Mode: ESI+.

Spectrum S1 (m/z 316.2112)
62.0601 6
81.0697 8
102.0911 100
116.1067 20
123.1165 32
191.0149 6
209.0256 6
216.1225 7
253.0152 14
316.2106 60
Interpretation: [M+H]+ of C16H29NO5; a weak lead is COC(=O)CCC(=O)OCCN1C(C)(C)CC(O)CC1(C)C or something close to it. (p = 0.52). RT = 2.5 min.
Peak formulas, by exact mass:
  m/z 62.0601 C2H8NO+
  m/z 81.0697 C6H9+
  m/z 102.0911 C5H12NO+
  m/z 116.1067 C6H14NO+
  m/z 123.1165 C9H15+
  m/z 216.1225 C10H18NO4+
  m/z 316.2106 C16H30NO5+ precursor
Candidates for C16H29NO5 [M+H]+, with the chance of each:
  0.20 COC(=O)CCC(=O)OCCN1C(C)(C)CC(O)CC1(C)C
  0.06 C=C(CC(=O)OC)OOCCN1C(C)(C)CC(O)CC1(C)C
  0.05 COC(=O)CCC(=O)OCCN1C(C)(C)CCC(O)C1(C)C
  0.03 COC(=O)CCC(=O)OC1CC(C)(C)N(CCO)C(C)(C)C1 (in silico)
  0.66 something else

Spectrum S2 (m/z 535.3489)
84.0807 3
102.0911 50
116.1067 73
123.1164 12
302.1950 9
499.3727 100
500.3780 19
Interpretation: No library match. Formula: undetermined. Neutral losses: HCl to 499.3727. By mass alone: 123.1164 C9H15+, 116.1067 C6H14NO+, 102.0911 C5H12NO+. RT = 2.5 min

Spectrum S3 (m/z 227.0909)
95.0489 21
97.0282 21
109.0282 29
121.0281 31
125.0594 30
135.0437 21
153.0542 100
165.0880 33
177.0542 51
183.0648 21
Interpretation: Ion C11H15O5+, likely [M+H]+ of C11H14O5; structure open. (p = 0.83). RT = 2.5 min.
Peak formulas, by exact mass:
  m/z 95.0489 C6H7O+
  m/z 97.0282 C5H5O2+
  m/z 109.0282 C6H5O2+
  m/z 121.0281 C7H5O2+
  m/z 125.0594 C7H9O2+
  m/z 135.0437 C8H7O2+
  m/z 153.0542 C8H9O3+
  m/z 177.0542 C10H9O3+
  m/z 183.0648 C9H11O4+
Candidates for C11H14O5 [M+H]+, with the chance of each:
  0.18 Sarracenin, COC(=O)C1=COC2OC3CC1C2C(C)O3
  0.06 COC(=O)C1=COC(C)C2COC(=O)CC12
  0.04 COC(=O)C1=COC2OC3OC(C)CC2C13
  0.72 something else

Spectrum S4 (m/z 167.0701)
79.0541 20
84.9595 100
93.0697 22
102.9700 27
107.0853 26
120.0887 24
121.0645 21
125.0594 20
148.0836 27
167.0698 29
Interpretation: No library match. Formula: undetermined. Neutral losses: C2H2O to 125.0594, CH2O2 to 121.0645, C2H2O3 to 93.0697. By mass alone: 125.0594 C7H9O2+, 121.0645 C8H9O+, 107.0853 C8H11+, 93.0697 C7H9+, 79.0541 C6H7+. RT = 2.5 min

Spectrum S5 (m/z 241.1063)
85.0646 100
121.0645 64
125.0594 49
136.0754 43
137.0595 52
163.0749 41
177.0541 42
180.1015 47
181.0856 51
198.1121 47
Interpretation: Ion C12H17O5+, likely [M+H]+ of C12H16O5; structure open. (p = 0.79). RT = 2.5 min.
Peak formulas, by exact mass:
  m/z 85.0646 C5H9O+
  m/z 121.0645 C8H9O+
  m/z 125.0594 C7H9O2+
  m/z 137.0595 C8H9O2+
  m/z 163.0749 C10H11O2+
  m/z 177.0541 C10H9O3+
  m/z 181.0856 C10H13O3+

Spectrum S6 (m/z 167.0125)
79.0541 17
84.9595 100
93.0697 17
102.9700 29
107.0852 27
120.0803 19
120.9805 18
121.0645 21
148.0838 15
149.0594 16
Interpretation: Likely inorganic or metal-containing ion. A better scan would help confirm this. (p = 0.78). RT = 2.5 min

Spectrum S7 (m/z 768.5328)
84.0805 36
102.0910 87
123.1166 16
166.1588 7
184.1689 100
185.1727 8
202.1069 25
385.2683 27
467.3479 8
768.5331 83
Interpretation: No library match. Formula: undetermined. By mass alone: 166.1588 C11H20N+, 123.1166 C9H15+, 102.0910 C5H12NO+, 84.0805 C5H10N+. RT = 2.6 min

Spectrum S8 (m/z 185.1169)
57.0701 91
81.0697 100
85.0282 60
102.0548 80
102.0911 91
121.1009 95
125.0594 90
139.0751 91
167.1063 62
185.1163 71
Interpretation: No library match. Formula: undetermined. Neutral losses: H2O to 167.1063, C2H6O to 139.0751, CH2O2 + H2O to 121.1009. By mass alone: 167.1063 C10H15O2+, 139.0751 C8H11O2+, 125.0594 C7H9O2+, 121.1009 C9H13+, 85.0282 C4H5O2+, 81.0697 C6H9+, 57.0701 C4H9+. RT = 2.6 min

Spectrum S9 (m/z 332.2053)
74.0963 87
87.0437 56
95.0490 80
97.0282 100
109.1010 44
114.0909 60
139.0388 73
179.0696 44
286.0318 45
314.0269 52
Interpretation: Tentative composition C16H30NO6+. A better scan would help confirm this. (p = 0.82). RT = 2.6 min.
Peak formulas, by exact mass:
  m/z 87.0437 C4H7O2+
  m/z 95.0490 C6H7O+
  m/z 97.0282 C5H5O2+
  m/z 109.1010 C8H13+
  m/z 139.0388 C7H7O3+
  m/z 179.0696 C10H11O3+

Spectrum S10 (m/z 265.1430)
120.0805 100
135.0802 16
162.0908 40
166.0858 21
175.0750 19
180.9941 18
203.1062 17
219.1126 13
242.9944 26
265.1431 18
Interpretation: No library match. Formula: undetermined. By mass alone: 135.0802 C9H11O+, 120.0805 C8H10N+. RT = 2.6 min

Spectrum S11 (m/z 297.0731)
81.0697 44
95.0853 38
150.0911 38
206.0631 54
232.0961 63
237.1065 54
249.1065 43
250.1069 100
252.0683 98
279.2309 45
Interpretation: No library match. Formula: undetermined. By mass alone: 150.0911 C9H12NO+, 95.0853 C7H11+, 81.0697 C6H9+. RT = 2.6 min

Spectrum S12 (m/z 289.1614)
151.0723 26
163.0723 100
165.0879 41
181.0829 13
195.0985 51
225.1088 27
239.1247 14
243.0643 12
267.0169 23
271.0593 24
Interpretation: Ion C10H21N6O4+, likely [M+H]+ of C10H20N6O4; structure open. RT = 2.6 min

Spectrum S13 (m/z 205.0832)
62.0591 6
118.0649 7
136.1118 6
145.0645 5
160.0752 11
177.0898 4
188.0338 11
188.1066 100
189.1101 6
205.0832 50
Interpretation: Tentative composition C10H14NaO3+. A better scan would help confirm this. Much of the strong signal is not assigned to this ion. RT = 2.6 min

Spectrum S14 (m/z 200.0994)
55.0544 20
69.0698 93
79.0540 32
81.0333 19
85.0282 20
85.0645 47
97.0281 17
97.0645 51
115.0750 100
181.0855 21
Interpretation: Ion C10H15O4+, likely [M+H]+ of C10H14O4; structure open. What was isolated is the M+1 isotope of that ion. (p = 0.89). RT = 2.6 min

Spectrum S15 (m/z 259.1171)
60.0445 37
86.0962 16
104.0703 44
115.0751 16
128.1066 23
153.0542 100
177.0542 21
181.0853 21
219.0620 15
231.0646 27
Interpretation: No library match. Formula: undetermined. By mass alone: 153.0542 C8H9O3+, 128.1066 C7H14NO+, 115.0751 C6H11O2+, 104.0703 C4H10NO2+, 86.0962 C5H12N+, 60.0445 C2H6NO+. RT = 2.6 min

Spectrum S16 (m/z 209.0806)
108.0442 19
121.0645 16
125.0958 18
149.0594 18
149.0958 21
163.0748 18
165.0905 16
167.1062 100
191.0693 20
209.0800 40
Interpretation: Ion C11H13O4+, likely [M+H]+ of C11H12O4; structure open. (p = 0.85). RT = 2.6 min.
Peak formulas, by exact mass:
  m/z 121.0645 C8H9O+
  m/z 125.0958 C8H13O+
  m/z 149.0594 C9H9O2+
  m/z 163.0748 C10H11O2+
  m/z 165.0905 C10H13O2+
  m/z 191.0693 C11H11O3+
  m/z 209.0800 C11H13O4+ precursor
Candidates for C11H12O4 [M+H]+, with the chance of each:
  0.14 5-(3,4-Dihydroxybenzyl)-4,5-dihydrofuran-2(3H)-one, O=C1CCC(Cc2ccc(O)c(O)c2)O1
  0.86 something else

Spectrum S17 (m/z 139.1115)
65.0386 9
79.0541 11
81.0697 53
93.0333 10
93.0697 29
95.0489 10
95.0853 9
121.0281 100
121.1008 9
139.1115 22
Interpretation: Ion C9H15O+, likely [M+H]+ of C9H14O; structure open. RT = 2.6 min

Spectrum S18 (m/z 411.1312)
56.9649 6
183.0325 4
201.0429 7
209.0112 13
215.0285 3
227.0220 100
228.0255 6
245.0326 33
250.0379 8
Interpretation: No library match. Formula: undetermined. RT = 2.6 min

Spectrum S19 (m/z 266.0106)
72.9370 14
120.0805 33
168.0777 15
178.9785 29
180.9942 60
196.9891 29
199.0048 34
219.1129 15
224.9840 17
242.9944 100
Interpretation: Probably not a sample metabolite as such: iron adduct ion, FeC10H12NO4+. (p = 0.75). RT = 2.6 min

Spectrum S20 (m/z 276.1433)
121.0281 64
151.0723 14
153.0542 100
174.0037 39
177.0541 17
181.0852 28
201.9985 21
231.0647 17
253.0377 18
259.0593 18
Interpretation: Ion C12H22NO6+, likely [M+NH4]+ of C12H18O6; structure open. Much of the strong signal is not assigned to this ion. RT = 2.7 min

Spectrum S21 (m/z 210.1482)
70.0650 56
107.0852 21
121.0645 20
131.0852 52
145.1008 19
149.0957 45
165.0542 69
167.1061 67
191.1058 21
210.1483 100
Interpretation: Ion formula C12H20NO2+; adduct and structure open. A better scan would help confirm this. (p = 0.97). RT = 2.7 min.
Peak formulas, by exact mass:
  m/z 70.0650 C4H8N+
  m/z 107.0852 C8H11+
  m/z 121.0645 C8H9O+
  m/z 131.0852 C10H11+
  m/z 145.1008 C11H13+
  m/z 149.0957 C10H13O+
  m/z 167.1061 C10H15O2+
  m/z 210.1483 C12H20NO2+ precursor

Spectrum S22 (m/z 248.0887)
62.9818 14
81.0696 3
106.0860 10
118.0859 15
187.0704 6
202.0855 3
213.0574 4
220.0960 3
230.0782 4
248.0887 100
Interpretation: [M+Na]+ of C11H15NO4; best candidate, uncertain: Etilevodopa, CCOC(=O)C(N)Cc1ccc(O)c(O)c1. RT = 2.7 min

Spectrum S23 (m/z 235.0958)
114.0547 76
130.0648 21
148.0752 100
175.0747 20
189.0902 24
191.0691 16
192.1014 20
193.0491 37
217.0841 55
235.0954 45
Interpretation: Ion C13H15O4+, likely [M+H]+ of C13H14O4; structure open. Much of the strong signal is not assigned to this ion. RT = 2.7 min

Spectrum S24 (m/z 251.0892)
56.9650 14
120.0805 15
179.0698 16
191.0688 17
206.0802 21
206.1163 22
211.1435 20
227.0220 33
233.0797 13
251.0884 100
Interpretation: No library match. Formula: undetermined. Neutral losses: H2O to 233.0797, C2H4O2 to 191.0688. By mass alone: 120.0805 C8H10N+. RT = 2.7 min

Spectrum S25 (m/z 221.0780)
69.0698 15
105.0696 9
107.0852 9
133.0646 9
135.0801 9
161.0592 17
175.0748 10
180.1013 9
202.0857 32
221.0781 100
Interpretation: Ion C10H14NaO4+, likely [M+Na]+ of C10H14O4; structure open. This ion alone may not settle the call. (p = 0.89). RT = 2.7 min.
Peak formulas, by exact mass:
  m/z 69.0698 C5H9+
  m/z 105.0696 C8H9+
  m/z 107.0852 C8H11+
  m/z 133.0646 C9H9O+
  m/z 135.0801 C9H11O+
  m/z 161.0592 C10H9O2+
  m/z 221.0781 C10H14NaO4+ precursor

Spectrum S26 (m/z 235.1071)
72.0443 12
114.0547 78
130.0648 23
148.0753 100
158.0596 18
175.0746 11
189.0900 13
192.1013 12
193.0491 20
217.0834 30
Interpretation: [M+H]+ of C12H14N2O3; a weak lead is N-[3-(2-formamidophenyl)-3-oxopropyl]acetamide, CC(=O)NCCC(=O)c1ccccc1NC=O or something close to it. (p = 0.51). RT = 2.8 min.
Peak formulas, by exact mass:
  m/z 72.0443 C3H6NO+
  m/z 114.0547 C5H8NO2+
  m/z 130.0648 C9H8N+
  m/z 148.0753 C9H10NO+
  m/z 158.0596 C10H8NO+
  m/z 175.0746 C11H11O2+
  m/z 192.1013 C11H14NO2+
Candidates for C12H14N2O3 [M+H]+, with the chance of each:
  0.38 N-[3-(2-formamidophenyl)-3-oxopropyl]acetamide, CC(=O)NCCC(=O)c1ccccc1NC=O
  0.62 something else

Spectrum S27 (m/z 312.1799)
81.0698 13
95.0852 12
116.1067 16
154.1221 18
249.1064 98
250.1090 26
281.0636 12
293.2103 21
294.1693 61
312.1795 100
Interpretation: Tentative composition C16H26NO5+. RT = 2.8 min

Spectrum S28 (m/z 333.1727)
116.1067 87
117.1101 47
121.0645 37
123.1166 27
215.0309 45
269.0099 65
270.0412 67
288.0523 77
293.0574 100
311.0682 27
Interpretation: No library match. Formula: undetermined. By mass alone: 123.1166 C9H15+, 121.0645 C8H9O+, 116.1067 C6H14NO+. RT = 2.8 min

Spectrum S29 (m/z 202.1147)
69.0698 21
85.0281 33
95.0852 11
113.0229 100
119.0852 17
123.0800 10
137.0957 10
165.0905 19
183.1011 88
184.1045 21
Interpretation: Ion C10H17O4+, likely [M+H]+ of C10H16O4; structure open. What was isolated is the M+1 isotope of that ion. (p = 0.87). RT = 2.8 min

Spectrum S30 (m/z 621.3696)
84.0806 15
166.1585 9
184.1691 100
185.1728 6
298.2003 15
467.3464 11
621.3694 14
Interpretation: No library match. Formula: undetermined. By mass alone: 166.1585 C11H20N+, 84.0806 C5H10N+. RT = 2.8 min

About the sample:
Organism: Alternaria
Acquired on: Q Exactive
Extract: ethyl acetate
Method: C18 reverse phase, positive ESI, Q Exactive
Time: 3 weeks
Material: fungal culture extract
Title: Chemical and Genetic Fungal Diversity
Repository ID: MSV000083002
